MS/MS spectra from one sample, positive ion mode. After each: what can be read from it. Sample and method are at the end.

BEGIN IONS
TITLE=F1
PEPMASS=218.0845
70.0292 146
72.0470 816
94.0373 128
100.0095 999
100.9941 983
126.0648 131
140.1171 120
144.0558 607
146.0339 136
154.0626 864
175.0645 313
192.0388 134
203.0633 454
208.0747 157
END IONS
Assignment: Fragments with one fitting formula: 70.0292 C3H4NO+. It comes off at 75 s.

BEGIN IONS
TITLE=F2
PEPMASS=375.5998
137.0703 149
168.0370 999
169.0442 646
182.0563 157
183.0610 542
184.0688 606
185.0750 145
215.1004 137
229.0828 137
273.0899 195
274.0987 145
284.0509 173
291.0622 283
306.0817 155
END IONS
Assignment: Unknown. It comes off at 77 s.

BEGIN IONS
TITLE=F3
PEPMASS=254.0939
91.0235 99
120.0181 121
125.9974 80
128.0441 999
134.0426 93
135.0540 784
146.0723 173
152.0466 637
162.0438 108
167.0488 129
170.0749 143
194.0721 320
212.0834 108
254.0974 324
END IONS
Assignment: Mass differences fit C2H2O to 212.0834, C2H4O2 to 194.0721. It comes off at 108 s.

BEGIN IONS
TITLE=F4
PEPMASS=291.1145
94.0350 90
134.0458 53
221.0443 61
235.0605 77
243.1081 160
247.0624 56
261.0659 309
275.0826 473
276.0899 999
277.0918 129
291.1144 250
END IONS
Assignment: Tentative formulas, best first: C18H15N2O2+ (45% of fragment height). It comes off at 155 s.

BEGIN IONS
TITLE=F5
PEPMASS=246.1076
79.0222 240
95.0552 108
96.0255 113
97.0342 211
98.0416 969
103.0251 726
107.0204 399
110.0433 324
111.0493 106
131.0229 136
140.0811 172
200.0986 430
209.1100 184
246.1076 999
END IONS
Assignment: Fragments with one fitting formula: 140.0811 C6H10N3O+. It comes off at 160 s.

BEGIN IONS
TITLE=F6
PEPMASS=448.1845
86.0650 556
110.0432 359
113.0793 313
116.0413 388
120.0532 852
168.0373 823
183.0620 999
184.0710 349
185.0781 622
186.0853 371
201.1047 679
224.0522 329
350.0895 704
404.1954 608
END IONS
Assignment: Mass differences fit CO2 to 404.1954. It comes off at 170 s.

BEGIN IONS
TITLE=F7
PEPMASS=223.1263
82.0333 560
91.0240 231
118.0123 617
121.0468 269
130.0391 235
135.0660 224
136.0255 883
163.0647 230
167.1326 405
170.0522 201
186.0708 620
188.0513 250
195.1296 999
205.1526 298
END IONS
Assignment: Not annotated. It comes off at 175 s.

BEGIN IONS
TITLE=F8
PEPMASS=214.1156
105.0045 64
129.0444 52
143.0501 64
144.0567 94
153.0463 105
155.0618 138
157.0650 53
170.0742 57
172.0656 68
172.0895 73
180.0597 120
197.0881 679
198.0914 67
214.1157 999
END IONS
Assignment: Mass differences fit NH3 to 197.0881. It comes off at 187 s.

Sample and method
Source: Ampulloclitocybe clavipes
Instrument: impact HD
Material: mushroom fruiting body tissue
Extract: methanol
Setting: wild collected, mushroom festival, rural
Data set: Mount Pisgah Mushrooms 2019 Samples
MassIVE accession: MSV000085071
